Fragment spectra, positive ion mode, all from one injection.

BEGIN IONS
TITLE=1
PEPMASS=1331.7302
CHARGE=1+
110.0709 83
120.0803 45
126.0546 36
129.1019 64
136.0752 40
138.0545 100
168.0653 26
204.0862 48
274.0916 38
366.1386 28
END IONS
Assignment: Small ions: 168.0653 C8H10NO3+, 138.0545 C7H8NO2+, 136.0752 C8H10NO+, 129.1019 C6H13N2O+, 126.0546 C6H8NO2+, 120.0803 C8H10N+, 110.0709 C5H8N3+. Often a marker: 136.0752 (tyrosine immonium), 120.0803 (phenylalanine immonium), 110.0709 (histidine immonium); isomers are possible. Eluted at 459 s. Energy setting: 35.

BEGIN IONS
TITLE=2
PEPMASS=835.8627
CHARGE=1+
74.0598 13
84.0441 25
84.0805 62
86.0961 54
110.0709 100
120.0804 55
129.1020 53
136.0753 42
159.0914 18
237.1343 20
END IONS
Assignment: Small ions: 159.0914 C10H11N2+, 136.0753 C8H10NO+, 129.1020 C6H13N2O+, 120.0804 C8H10N+, 110.0709 C5H8N3+, 86.0961 C5H12N+, 84.0805 C5H10N+, 84.0441 C4H6NO+, 74.0598 C3H8NO+. Often a marker: 159.0914 (tryptophan immonium), 136.0753 (tyrosine immonium), 120.0804 (phenylalanine immonium); isomers are possible. The spectrum may be mixed. Eluted at 461 s. Energy setting: 35.

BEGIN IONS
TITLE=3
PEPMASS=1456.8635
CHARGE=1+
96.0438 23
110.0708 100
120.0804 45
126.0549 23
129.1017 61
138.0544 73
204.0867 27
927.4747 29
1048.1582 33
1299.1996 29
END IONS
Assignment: Small ions: 138.0544 C7H8NO2+, 129.1017 C6H13N2O+, 126.0549 C6H8NO2+, 120.0804 C8H10N+, 110.0708 C5H8N3+, 96.0438 C5H6NO+. Often a marker: 120.0804 (phenylalanine immonium), 110.0708 (histidine immonium); isomers are possible. Eluted at 458 s. Energy setting: 35.

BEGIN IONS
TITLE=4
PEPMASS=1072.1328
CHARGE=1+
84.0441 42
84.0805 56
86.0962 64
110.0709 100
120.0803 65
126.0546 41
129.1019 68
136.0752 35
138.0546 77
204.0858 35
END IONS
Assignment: Small ions: 138.0546 C7H8NO2+, 136.0752 C8H10NO+, 129.1019 C6H13N2O+, 126.0546 C6H8NO2+, 120.0803 C8H10N+, 110.0709 C5H8N3+, 86.0962 C5H12N+, 84.0805 C5H10N+, 84.0441 C4H6NO+. Often a marker: 136.0752 (tyrosine immonium), 120.0803 (phenylalanine immonium), 110.0709 (histidine immonium); isomers are possible. Eluted at 459 s. Energy setting: 35.

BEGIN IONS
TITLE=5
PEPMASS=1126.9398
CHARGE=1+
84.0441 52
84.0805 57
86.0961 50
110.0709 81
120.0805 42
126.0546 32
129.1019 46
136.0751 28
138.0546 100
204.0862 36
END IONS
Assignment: Small ions: 138.0546 C7H8NO2+, 136.0751 C8H10NO+, 129.1019 C6H13N2O+, 126.0546 C6H8NO2+, 120.0805 C8H10N+, 110.0709 C5H8N3+, 86.0961 C5H12N+, 84.0805 C5H10N+, 84.0441 C4H6NO+. Often a marker: 136.0751 (tyrosine immonium), 120.0805 (phenylalanine immonium), 110.0709 (histidine immonium); isomers are possible. Eluted at 461 s. Energy setting: 35.

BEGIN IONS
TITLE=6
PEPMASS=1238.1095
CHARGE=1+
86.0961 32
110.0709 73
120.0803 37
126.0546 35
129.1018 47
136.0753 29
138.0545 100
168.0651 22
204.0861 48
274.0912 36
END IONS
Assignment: Small ions: 168.0651 C8H10NO3+, 138.0545 C7H8NO2+, 136.0753 C8H10NO+, 129.1018 C6H13N2O+, 126.0546 C6H8NO2+, 120.0803 C8H10N+, 110.0709 C5H8N3+, 86.0961 C5H12N+. Often a marker: 136.0753 (tyrosine immonium), 120.0803 (phenylalanine immonium), 110.0709 (histidine immonium); isomers are possible. Eluted at 458 s. Energy setting: 35.

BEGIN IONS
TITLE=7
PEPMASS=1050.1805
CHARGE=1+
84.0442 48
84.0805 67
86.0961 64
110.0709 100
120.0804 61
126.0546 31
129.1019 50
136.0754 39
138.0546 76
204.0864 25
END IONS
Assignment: Small ions: 138.0546 C7H8NO2+, 136.0754 C8H10NO+, 129.1019 C6H13N2O+, 126.0546 C6H8NO2+, 120.0804 C8H10N+, 110.0709 C5H8N3+, 86.0961 C5H12N+, 84.0805 C5H10N+, 84.0442 C4H6NO+. Often a marker: 136.0754 (tyrosine immonium), 120.0804 (phenylalanine immonium), 110.0709 (histidine immonium); isomers are possible. Eluted at 460 s. Energy setting: 35.

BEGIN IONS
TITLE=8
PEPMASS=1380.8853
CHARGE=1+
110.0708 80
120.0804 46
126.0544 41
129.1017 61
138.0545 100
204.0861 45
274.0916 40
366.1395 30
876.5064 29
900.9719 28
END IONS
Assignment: Small ions: 138.0545 C7H8NO2+, 129.1017 C6H13N2O+, 126.0544 C6H8NO2+, 120.0804 C8H10N+, 110.0708 C5H8N3+. Often a marker: 120.0804 (phenylalanine immonium), 110.0708 (histidine immonium); isomers are possible. Eluted at 460 s. Energy setting: 35.

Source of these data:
Species: Homo sapiens
Instrument: Thermo Orbitrap Fusion Lumos Tribrid
This injection: method: reversed-phase positive; time: day 28 after CAR T infusion; material: bone marrow serum; treatment: CD19 CAR T cell therapy; clinical group: leukemia, short-term responder to CD19 CAR T therapy; outcome: Short term responders
Study: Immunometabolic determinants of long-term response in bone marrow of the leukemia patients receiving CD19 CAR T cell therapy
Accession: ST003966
